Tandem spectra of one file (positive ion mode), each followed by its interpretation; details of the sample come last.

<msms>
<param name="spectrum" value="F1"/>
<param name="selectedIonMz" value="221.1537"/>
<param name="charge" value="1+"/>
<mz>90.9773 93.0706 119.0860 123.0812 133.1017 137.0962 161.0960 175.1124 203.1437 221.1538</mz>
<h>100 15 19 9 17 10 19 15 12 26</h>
<assignment>"" "C7H9+ (loss of C7H12O2)" "C9H11+ (loss of C5H10O2)" "C8H11O+ (loss of C6H10O)" "C10H13+ (loss of C4H8O2)" "C9H13O+ (loss of C5H8O)" "C11H13O+ (loss of C3H8O)" "C12H15O+ (loss of C2H6O)" "C14H19O+ (loss of H2O)" "precursor"</assignment>
</msms>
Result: The ion is C14H21O2+. Eluted at 8.6 min.

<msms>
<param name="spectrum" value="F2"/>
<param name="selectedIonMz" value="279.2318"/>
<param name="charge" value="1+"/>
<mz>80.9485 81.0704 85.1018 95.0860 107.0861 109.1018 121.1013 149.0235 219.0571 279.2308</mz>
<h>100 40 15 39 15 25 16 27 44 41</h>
<assignment>"" "C6H9+ (loss of C12H22O2)" "C6H13+ (loss of C12H18O2)" "C7H11+ (loss of C11H20O2)" "C8H11+ (loss of C10H20O2)" "C8H13+ (loss of C10H18O2)" "C9H13+ (loss of C9H18O2)" "" "" "precursor"</assignment>
</msms>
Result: The ion is C18H31O2+. Eluted at 8.9 min.

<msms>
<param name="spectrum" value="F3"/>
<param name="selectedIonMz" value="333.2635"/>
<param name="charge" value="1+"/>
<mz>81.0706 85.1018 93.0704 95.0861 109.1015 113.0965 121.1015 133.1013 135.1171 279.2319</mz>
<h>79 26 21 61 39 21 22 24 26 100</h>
<assignment>"C6H9+" "C6H13+" "C7H9+" "C7H11+" "C8H13+" "C7H13O+" "C9H13+" "C10H13+" "C10H15+ (loss of C8H22O5)" "C18H31O2+ (loss of 3 H2O)"</assignment>
</msms>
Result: C18H37O5+; most likely C18H36O5 as [M+H]+. No structure assigned. Class: Fatty Acyls. Eluted at 8.9 min.
Structure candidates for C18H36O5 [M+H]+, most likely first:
- 0.09 9,11,12-trihydroxyoctadecanoic acid, CCCCCCC(O)C(O)CC(O)CCCCCCCC(=O)O
- 0.06 10,11,12-trihydroxyoctadecanoic acid, CCCCCCC(O)C(O)C(O)CCCCCCCCC(=O)O
- 0.05 9,10,12-trihydroxyoctadecanoic acid, CCCCCCC(O)CC(O)C(O)CCCCCCCC(=O)O
- 0.80 something else

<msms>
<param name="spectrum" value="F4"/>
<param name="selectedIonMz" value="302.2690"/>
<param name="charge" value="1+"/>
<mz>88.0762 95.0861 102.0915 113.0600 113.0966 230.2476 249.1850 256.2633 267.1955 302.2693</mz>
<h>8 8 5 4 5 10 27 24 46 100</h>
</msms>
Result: Best ion formula, uncertain: C17H36NO3+. This spectrum alone may not be enough to confirm it. Eluted at 9.1 min.

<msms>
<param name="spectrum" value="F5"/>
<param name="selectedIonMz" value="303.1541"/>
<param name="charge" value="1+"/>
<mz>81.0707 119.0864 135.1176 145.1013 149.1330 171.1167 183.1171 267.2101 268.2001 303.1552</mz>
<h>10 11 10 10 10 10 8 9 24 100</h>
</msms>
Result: Fragments with one fitting formula: 149.1330 C11H17+, 145.1013 C11H13+, 135.1176 C10H15+, 119.0864 C9H11+. Eluted at 9.3 min.

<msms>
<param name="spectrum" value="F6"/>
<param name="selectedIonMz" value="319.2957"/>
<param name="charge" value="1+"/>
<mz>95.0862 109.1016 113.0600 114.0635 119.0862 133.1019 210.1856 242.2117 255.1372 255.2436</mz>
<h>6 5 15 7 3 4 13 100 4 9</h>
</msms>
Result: Formula candidates: C17H39N2O3+, score 0.27. Fragments with one fitting formula: 113.0600 C6H9O2+, 109.1016 C8H13+, 95.0862 C7H11+. Eluted at 9.4 min.

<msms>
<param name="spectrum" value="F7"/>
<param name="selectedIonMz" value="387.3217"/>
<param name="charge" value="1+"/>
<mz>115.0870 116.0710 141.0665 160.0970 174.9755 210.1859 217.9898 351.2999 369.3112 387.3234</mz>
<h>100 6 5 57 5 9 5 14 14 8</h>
<assignment>"C5H11N2O+" "C5H10NO2+" "C6H9N2O2+" "C7H14NO3+" "" "C13H24NO+ (loss of C8H19NO3)" "" "" "" "precursor"</assignment>
</msms>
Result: Tentatively 3-hydroxyhexadecanoyl ornithine, CCCCCCCCCCCCCC(O)CC(=O)NC(CCCN)C(=O)O or a related isomer (C21H42N2O4, [M+H]+). Class: Carboxylic acids and derivatives. Eluted at 9.4 min.
Structure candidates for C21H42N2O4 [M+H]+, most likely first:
- 0.58 3-hydroxyhexadecanoyl ornithine, CCCCCCCCCCCCCC(O)CC(=O)NC(CCCN)C(=O)O
- 0.42 something else

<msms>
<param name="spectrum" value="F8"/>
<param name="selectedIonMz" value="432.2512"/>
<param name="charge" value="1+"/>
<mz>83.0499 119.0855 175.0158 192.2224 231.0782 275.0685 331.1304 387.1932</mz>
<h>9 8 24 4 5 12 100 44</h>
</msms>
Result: Best ion formula, uncertain: C21H39NO6P+. This ion alone may not settle the call. Eluted at 9.6 min.

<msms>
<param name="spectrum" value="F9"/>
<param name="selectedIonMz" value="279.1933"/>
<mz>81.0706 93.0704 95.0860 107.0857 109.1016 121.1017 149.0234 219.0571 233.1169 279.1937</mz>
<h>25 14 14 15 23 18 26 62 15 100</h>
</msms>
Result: Fragments with one fitting formula: 109.1016 C8H13+, 95.0860 C7H11+, 81.0706 C6H9+. Eluted at 10.0 min.

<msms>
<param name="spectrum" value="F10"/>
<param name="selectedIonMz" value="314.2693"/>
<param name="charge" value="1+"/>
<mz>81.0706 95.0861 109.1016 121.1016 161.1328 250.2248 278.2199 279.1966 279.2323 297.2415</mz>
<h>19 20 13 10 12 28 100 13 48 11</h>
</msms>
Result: C18H36NO3+; most likely C18H32O3 as [M+NH4]+. No structure assigned. Some main peaks are unassigned, so the spectrum may be mixed. Eluted at 10.1 min.

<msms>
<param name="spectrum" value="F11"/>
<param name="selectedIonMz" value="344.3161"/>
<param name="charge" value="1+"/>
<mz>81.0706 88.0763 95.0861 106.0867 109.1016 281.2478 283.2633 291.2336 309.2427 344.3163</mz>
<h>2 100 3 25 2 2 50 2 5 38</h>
<assignment>"" "C4H10NO+" "" "C4H12NO2+" "" "" "C18H35O2+ (loss of C2H7NO)" "" "" "precursor"</assignment>
</msms>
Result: Tentatively N,N-bis(2-hydroxyethyl)hexadecanamide, CCCCCCCCCCCCCCCC(=O)N(CCO)CCO or a related isomer (C20H41NO3, [M+H]+). Class: Fatty Acyls. Eluted at 10.3 min.
Structure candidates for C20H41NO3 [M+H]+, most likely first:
- 0.64 N,N-bis(2-hydroxyethyl)hexadecanamide, CCCCCCCCCCCCCCCC(=O)N(CCO)CCO
- 0.04 2-(2-hydroxyethylamino)ethyl hexadecanoate, CCCCCCCCCCCCCCCC(=O)OCCNCCO (in silico)
- 0.32 something else

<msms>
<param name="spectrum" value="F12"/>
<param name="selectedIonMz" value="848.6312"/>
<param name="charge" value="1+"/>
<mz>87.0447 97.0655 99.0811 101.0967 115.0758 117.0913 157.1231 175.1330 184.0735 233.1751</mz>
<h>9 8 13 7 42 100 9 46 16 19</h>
<assignment>"C4H7O2+" "C6H9O+" "C6H11O+" "C6H13O+" "C6H11O2+" "C6H13O2+" "C9H17O2+" "C9H19O3+" "C9H12O4+•" "C12H25O4+"</assignment>
</msms>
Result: [M+NH4]+ of C42H86O15, probably CC(O)COC(C)COC(C)COC(C)COC(C)COC(C)COC(C)COC(C)COC(C)COC(C)COC(C)COC(C)COC(C)COC(C)CO. Class: Organooxygen compounds. Eluted at 10.4 min.
Structure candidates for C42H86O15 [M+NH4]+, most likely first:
- 0.78 CC(O)COC(C)COC(C)COC(C)COC(C)COC(C)COC(C)COC(C)COC(C)COC(C)COC(C)COC(C)COC(C)COC(C)CO
- 0.22 something else

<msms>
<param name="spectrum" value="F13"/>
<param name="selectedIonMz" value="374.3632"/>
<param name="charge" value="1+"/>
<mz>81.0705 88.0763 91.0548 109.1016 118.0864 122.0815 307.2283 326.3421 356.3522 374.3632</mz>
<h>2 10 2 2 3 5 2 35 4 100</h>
<assignment>"C6H9+" "C4H10NO+" "C7H7+" "C8H13+" "C5H12NO2+" "C4H12NO3+" "" "C21H44NO+ (loss of CH4O2)" "" "precursor"</assignment>
</msms>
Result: Tentatively N,N-bis(2-hydroxyethyl)octadecan-1-amine oxide, CCCCCCCCCCCCCCCCCC[N+]([O-])(CCO)CCO or a related isomer (C22H47NO3, [M+H]+). Eluted at 10.6 min.
Structure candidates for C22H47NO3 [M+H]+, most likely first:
- 0.53 N,N-bis(2-hydroxyethyl)octadecan-1-amine oxide, CCCCCCCCCCCCCCCCCC[N+]([O-])(CCO)CCO
- 0.47 something else

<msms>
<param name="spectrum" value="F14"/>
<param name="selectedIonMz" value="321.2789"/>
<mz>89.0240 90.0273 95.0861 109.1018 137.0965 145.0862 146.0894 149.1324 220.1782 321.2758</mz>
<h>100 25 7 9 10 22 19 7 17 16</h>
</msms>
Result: C21H37O2+; most likely C21H36O2 as [M+H]+. No structure assigned. Some main peaks are unassigned, so the spectrum may be mixed. Eluted at 10.7 min.

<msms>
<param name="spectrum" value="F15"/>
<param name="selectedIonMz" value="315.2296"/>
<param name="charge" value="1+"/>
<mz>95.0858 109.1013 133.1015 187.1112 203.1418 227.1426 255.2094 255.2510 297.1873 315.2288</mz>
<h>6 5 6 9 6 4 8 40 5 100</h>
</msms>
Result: The ion is C19H32NaO2+. This ion alone may not settle the call. Eluted at 10.8 min.

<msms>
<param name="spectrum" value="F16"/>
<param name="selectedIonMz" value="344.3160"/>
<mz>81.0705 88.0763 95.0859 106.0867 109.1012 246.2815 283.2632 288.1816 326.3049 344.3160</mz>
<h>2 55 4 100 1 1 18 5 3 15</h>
<assignment>"" "C4H10NO+" "" "C4H12NO2+" "" "" "C18H35O2+ (loss of C2H7NO)" "" "" "precursor"</assignment>
</msms>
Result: [M+H]+ of C20H41NO3; probably N,N-bis(2-hydroxyethyl)hexadecanamide, CCCCCCCCCCCCCCCC(=O)N(CCO)CCO or a near isomer. Class: Fatty Acyls. Eluted at 10.9 min.
Structure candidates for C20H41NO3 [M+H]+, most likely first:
- 0.77 N,N-bis(2-hydroxyethyl)hexadecanamide, CCCCCCCCCCCCCCCC(=O)N(CCO)CCO
- 0.23 something else

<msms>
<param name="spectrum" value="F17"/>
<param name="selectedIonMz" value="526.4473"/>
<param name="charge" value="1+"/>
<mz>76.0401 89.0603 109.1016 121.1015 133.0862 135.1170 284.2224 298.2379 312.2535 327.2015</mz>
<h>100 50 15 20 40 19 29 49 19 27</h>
<assignment>"C2H6NO2+" "" "C8H13+" "C9H13+" "" "C10H15+" "C16H30NO3+" "C17H32NO3+" "C18H34NO3+" ""</assignment>
</msms>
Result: C31H60NO5+; most likely C31H59NO5 as [M+H]+. No structure assigned. Class: Carboxylic acids and derivatives. Eluted at 11.0 min.
Structure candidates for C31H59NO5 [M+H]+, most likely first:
- 0.07 2-(8-tetradecanoyloxypentadecanoylamino)acetic acid, CCCCCCCCCCCCCC(=O)OC(CCCCCCC)CCCCCCC(=O)NCC(=O)O
- 0.03 CC(C)CCCCCCCCCCC(=O)OC(CCCCCCCCCC(C)C)CC(=O)NCC(=O)O (in silico)
- 0.90 something else

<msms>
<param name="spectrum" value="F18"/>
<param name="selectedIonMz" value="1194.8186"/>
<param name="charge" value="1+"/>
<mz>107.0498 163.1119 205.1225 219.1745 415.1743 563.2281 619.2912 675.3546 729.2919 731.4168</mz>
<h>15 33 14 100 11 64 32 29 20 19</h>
<assignment>"C7H7O+ hydroxybenzyl" "C11H15O+" "C13H17O2+" "C15H23O+" "" "" "" "C40H51O9+" "C41H45O12+" "C44H59O9+"</assignment>
</msms>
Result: [M+NH4]+ of C73H108O12, probably Antioxidant 1010, CC(C)(C)c1cc(CCC(=O)OCC(COC(=O)CCc2cc(C(C)(C)C)c(O)c(C(C)(C)C)c2)(COC(=O)CCc2cc(C(C)(C)C)c(O)c(C(C)(C)C)c2)COC(=O)CCc2cc(C(C)(C)C)c(O)c(C(C)(C)C)c2)cc(C(C)(C)C)c1O. Eluted at 11.7 min.
Structure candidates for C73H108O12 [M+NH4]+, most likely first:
- 0.85 Antioxidant 1010, CC(C)(C)c1cc(CCC(=O)OCC(COC(=O)CCc2cc(C(C)(C)C)c(O)c(C(C)(C)C)c2)(COC(=O)CCc2cc(C(C)(C)C)c(O)c(C(C)(C)C)c2)COC(=O)CCc2cc(C(C)(C)C)c(O)c(C(C)(C)C)c2)cc(C(C)(C)C)c1O
- 0.15 something else

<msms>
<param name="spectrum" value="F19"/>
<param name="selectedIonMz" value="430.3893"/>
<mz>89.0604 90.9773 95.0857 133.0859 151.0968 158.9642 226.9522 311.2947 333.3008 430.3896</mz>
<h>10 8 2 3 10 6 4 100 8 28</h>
<assignment>"" "" "" "" "C6H15O4+" "" "" "C20H39O2+ (loss of C5H13NO2)" "C19H41O4+ (loss of C6H11N)" "precursor"</assignment>
</msms>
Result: Best ion formula, uncertain: C25H52NO4+. This spectrum alone may not be enough to confirm it. Eluted at 11.8 min.

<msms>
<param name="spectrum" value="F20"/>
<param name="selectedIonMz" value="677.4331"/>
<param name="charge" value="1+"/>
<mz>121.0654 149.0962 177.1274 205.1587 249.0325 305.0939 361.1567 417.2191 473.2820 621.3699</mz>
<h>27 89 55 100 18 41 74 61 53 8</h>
<assignment>"C8H9O+" "C10H13O+" "C12H17O+" "C14H21O+" "C12H10O4P+" "C16H18O4P+" "C20H26O4P+" "C24H34O4P+" "C28H42O4P+" ""</assignment>
</msms>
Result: C42H62O5P+; most likely C42H61O5P as [M+H]+. No structure assigned. Eluted at 12.5 min.
Structure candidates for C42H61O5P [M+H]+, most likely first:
- 0.18 Cc1cc(CCCOP2(=O)Oc3c(cc(C(C)(C)C)cc3C(C)(C)C)-c3cc(C(C)(C)C)cc(C(C)(C)C)c3O2)cc(C(C)(C)C)c1O
- 0.82 something else

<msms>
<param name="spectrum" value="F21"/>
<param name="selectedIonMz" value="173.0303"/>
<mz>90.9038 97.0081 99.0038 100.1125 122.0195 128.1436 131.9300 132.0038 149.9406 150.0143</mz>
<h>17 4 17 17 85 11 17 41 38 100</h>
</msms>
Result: No confident match or formula. Eluted at 13.1 min.

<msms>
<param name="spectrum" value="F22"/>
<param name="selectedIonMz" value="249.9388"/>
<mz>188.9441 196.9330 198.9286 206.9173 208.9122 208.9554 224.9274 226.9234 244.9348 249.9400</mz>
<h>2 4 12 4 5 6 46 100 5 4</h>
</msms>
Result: Reads as inorganic or metal-containing ion. Eluted at 13.2 min.

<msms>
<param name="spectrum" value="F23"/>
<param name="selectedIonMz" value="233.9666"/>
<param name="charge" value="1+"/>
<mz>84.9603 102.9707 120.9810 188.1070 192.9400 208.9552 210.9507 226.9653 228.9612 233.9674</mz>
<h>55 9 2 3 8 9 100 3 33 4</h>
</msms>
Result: Reads as inorganic or metal-containing ion. Eluted at 13.2 min.

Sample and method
Acquired on: Q Exactive
Run type: blank
Data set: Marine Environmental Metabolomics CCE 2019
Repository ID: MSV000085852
